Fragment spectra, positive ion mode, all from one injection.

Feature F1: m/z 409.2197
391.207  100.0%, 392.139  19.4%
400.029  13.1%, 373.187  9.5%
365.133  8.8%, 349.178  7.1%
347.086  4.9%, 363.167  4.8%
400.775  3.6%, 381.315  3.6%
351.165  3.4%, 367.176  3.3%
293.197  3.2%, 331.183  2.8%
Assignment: Ranked ion formulas (unconfirmed): C20H34NaO7+, score 0.10. Retention time: 0.6 min.

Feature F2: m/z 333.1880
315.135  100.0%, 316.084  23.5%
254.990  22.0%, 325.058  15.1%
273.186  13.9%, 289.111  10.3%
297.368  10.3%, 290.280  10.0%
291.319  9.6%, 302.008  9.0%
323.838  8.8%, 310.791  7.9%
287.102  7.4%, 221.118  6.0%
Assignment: Ion formula probably C14H30NaO7+. Another ion of the same compound would help confirm this. Much of the strong signal is not assigned to this ion. Retention time: 4.5 min.

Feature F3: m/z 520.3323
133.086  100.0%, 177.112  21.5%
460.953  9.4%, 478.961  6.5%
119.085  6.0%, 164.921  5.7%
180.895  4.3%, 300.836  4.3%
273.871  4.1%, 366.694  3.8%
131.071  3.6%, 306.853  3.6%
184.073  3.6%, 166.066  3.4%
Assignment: Low-mass fragments fit 133.086 C6H13O3+, 119.085 C9H11+. Retention time: 4.8 min.

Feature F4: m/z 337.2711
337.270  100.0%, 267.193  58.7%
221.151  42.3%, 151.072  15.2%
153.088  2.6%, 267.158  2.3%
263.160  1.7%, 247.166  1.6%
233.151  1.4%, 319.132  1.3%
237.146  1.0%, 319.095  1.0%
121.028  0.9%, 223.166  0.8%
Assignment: Ranked ion formulas (unconfirmed): C19H38NaO3+, score 0.10. Retention time: 7.9 min.

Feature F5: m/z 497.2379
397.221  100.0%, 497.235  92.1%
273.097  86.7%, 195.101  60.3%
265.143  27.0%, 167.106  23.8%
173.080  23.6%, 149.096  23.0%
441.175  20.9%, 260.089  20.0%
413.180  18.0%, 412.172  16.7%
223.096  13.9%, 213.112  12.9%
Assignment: Mass differences fit C4H8 to 441.175. Ranked ion formulas (unconfirmed): C25H37O10+, score 0.53. Under C25H37O10+: main product ions: 441.175 C21H29O10+, 413.180 C20H29O9+, 397.221 C21H33O7+, 273.097 C12H17O7+, 265.143 C15H21O4+, 223.096 C12H15O4+, 213.112 C11H17O4+, 195.101 C11H15O3+, 173.080 C8H13O4+, 167.106 C10H15O2+, 149.096 C10H13O+. Retention time: 8.8 min.

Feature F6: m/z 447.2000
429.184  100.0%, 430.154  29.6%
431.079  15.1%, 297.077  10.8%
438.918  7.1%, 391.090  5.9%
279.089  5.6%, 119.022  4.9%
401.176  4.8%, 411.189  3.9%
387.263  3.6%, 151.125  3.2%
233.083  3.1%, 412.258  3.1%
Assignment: Ion formula probably C24H31O8+. Retention time: 9.7 min.

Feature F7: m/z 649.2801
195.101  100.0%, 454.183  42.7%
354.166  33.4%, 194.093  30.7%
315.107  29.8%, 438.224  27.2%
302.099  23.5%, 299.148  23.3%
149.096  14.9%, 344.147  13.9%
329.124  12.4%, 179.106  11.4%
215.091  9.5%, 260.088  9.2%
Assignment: Low-mass fragments fit 149.096 C10H13O+. Ranked ion formulas (unconfirmed): C28H45N2O15+, score 0.12. Retention time: 9.7 min.

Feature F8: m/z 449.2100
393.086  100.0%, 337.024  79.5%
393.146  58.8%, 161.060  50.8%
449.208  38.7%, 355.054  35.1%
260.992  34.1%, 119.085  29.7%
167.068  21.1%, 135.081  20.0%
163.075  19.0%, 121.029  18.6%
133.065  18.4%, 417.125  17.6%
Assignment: Low-mass fragments fit 135.081 C9H11O+, 119.085 C9H11+. Retention time: 9.8 min.

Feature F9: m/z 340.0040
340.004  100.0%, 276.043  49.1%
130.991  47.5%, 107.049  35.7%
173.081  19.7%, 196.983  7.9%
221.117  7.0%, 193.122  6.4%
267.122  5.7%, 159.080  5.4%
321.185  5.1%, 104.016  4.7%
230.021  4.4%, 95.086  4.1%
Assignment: Low-mass fragments fit 107.049 C7H7O+, 95.086 C7H11+. Retention time: 10.4 min.

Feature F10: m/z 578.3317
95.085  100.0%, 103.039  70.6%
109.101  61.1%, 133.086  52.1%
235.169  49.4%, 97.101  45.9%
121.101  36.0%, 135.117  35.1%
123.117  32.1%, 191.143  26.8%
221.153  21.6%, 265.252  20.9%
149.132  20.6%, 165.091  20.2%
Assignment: Ranked ion formulas (unconfirmed): C31H48NO9+, score 0.77. Under C31H48NO9+: assigned ions: 265.252 C18H33O+, 235.169 C15H23O2+, 221.153 C14H21O2+, 191.143 C13H19O+, 165.091 C10H13O2+, 149.132 C11H17+, 135.117 C10H15+, 123.117 C9H15+, 121.101 C9H13+, 109.101 C8H13+, 103.039 C4H7O3+, 97.101 C7H13+, 95.085 C7H11+. Retention time: 10.8 min.

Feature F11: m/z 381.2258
179.107  100.0% "C11H15O2+", 381.227  40.4% "C21H33O6+ precursor"
137.096  24.9% "C9H13O+", 297.169  9.9% "C16H25O5+ (loss of C5H8O)"
263.163  5.2% "C16H23O3+", 233.151  4.8%
123.044  4.1% "C7H7O2+", 209.117  4.1% "C12H17O3+"
363.221  3.6%, 151.112  3.3%
279.158  3.3%, 133.065  2.8%
119.085  2.3%, 217.082  2.1%
Assignment: Ion formula probably C21H33O6+. Retention time: 11.3 min.

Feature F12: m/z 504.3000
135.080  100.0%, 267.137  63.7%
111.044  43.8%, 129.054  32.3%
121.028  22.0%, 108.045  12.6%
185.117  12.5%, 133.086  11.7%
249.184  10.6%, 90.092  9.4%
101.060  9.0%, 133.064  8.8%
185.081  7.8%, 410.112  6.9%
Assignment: Low-mass fragments fit 135.080 C9H11O+, 133.086 C6H13O3+, 129.054 C6H9O3+, 111.044 C6H7O2+, 108.045 C6H6NO+, 101.060 C5H9O2+, 90.092 C4H12NO+. Ranked ion formulas (unconfirmed): C21H46NO12+, score 0.41. Retention time: 11.9 min.

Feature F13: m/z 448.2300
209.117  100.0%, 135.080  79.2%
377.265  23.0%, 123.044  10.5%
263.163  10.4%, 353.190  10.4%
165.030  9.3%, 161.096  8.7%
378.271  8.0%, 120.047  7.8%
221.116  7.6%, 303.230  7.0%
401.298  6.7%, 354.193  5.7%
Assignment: Low-mass fragments fit 135.080 C9H11O+, 123.044 C7H7O2+. Retention time: 12.0 min.

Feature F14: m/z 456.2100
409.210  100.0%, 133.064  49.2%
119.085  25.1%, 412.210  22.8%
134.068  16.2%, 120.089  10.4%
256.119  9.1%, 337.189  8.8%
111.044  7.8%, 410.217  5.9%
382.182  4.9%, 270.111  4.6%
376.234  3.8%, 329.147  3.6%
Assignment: Low-mass fragments fit 119.085 C9H11+, 111.044 C6H7O2+. Retention time: 12.0 min.

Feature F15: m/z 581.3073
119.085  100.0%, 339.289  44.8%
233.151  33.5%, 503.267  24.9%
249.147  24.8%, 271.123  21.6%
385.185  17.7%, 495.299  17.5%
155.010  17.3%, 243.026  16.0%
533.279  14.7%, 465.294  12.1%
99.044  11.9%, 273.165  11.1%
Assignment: Low-mass fragments fit 119.085 C9H11+, 99.044 C5H7O2+. Retention time: 12.8 min.

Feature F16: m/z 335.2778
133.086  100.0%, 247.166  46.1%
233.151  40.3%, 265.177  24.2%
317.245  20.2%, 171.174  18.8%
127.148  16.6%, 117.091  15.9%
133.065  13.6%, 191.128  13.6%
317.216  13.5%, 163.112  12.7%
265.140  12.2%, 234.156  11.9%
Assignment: Low-mass fragments fit 171.174 C11H23O+, 133.086 C6H13O3+, 127.148 C9H19+, 117.091 C6H13O2+. Retention time: 12.9 min.

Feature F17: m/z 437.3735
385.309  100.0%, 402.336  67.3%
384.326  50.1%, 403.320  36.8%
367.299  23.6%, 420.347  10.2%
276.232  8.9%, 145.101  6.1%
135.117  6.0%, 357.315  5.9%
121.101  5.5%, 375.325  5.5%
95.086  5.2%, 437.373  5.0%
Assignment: Ion formula probably C26H49N2O3+. This scan alone may not settle the call. Retention time: 13.1 min.

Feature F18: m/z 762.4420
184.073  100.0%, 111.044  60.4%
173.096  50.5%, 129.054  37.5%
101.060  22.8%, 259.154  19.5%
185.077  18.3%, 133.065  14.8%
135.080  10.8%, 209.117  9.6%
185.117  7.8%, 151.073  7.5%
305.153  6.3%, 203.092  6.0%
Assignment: Low-mass fragments fit 135.080 C9H11O+, 129.054 C6H9O3+, 111.044 C6H7O2+, 101.060 C5H9O2+. Retention time: 15.0 min.

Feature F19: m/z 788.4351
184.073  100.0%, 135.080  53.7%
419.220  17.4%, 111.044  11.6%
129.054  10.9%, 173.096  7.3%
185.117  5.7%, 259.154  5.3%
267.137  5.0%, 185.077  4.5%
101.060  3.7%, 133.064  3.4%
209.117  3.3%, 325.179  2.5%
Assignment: Low-mass fragments fit 135.080 C9H11O+, 129.054 C6H9O3+, 111.044 C6H7O2+. Retention time: 15.1 min.

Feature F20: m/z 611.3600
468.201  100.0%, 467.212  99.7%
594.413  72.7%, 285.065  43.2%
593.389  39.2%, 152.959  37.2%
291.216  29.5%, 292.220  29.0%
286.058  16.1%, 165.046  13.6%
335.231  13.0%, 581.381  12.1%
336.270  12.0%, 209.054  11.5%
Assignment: Ion formula probably C34H51N4O4S+. Retention time: 17.5 min.

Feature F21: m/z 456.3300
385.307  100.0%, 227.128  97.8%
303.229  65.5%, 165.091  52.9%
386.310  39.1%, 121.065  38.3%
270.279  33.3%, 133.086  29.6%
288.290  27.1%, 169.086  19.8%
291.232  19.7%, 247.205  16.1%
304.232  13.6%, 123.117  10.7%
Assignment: Low-mass fragments fit 133.086 C6H13O3+, 123.117 C9H15+, 121.065 C8H9O+. Retention time: 17.7 min.

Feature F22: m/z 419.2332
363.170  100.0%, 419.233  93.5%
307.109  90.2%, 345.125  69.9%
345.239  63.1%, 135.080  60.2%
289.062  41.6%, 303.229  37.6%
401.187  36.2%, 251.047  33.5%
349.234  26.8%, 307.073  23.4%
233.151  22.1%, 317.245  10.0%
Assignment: Ion C24H36O4P+, likely [M+H]+ of C24H35O4P; structure open. Retention time: 18.4 min.

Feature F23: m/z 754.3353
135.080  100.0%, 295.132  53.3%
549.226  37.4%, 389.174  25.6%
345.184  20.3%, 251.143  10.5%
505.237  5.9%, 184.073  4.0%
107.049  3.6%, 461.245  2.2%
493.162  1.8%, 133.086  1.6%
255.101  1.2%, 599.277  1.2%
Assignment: Low-mass fragments fit 135.080 C9H11O+. Ranked ion formulas (unconfirmed): C47H48NO8+, score 0.48. Retention time: 18.4 min.

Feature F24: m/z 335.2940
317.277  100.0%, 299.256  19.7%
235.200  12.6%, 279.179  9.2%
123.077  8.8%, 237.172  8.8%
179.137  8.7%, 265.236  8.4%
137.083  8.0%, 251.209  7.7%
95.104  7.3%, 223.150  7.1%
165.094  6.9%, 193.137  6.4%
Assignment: Composition C22H39O2+; not identified further. This scan alone may not settle the call. Much of the strong signal is not assigned to this ion. Retention time: 18.8 min.

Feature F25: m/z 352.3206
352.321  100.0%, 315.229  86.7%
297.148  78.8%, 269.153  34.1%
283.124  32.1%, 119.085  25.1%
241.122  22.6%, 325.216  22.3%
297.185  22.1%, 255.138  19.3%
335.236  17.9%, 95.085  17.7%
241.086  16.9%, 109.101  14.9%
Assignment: Composition C22H42NO2+; not identified further. This scan alone may not settle the call. Much of the strong signal is not assigned to this ion. Retention time: 18.8 min.

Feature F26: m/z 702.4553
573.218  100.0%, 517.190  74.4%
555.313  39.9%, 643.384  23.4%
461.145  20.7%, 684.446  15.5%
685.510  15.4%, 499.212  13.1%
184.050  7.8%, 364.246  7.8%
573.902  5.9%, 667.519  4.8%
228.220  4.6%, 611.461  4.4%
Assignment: Mass differences fit H2O to 684.446, C3H9N to 643.384. Retention time: 20.1 min.

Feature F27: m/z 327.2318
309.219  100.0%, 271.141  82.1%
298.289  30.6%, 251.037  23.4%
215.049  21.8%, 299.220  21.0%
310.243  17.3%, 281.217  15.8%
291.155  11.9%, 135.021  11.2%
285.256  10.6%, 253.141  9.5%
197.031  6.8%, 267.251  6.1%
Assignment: Ion formula probably C22H31O2+. This scan alone may not settle the call. Much of the strong signal is not assigned to this ion. Retention time: 21.4 min.

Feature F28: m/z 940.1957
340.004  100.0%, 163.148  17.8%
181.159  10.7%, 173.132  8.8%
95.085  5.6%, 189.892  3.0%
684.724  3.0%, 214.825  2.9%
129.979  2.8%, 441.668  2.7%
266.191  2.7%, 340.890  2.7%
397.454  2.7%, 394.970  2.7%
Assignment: Low-mass fragments fit 173.132 C13H17+, 163.148 C12H19+, 95.085 C7H11+. Retention time: 22.0 min.

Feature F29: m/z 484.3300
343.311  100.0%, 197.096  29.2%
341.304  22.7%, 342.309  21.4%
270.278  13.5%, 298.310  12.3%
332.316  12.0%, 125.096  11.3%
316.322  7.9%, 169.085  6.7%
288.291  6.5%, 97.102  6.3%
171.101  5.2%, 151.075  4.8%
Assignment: Mass differences fit C2H8NO4P to 343.311. Low-mass fragments fit 125.096 C8H13O+, 97.102 C7H13+. Retention time: 22.1 min.

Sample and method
Organism or sample type: Homo sapiens
MS platform: LTQ Orbitrap Velos
Preparation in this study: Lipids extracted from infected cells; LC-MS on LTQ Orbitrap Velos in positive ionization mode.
Strain: 2B4
Method: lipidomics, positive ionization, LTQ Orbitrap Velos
Dose: MOI 5
Treatment: icSARS-CoV infection
Time: 60 h post-infection
Material: cells
Dataset: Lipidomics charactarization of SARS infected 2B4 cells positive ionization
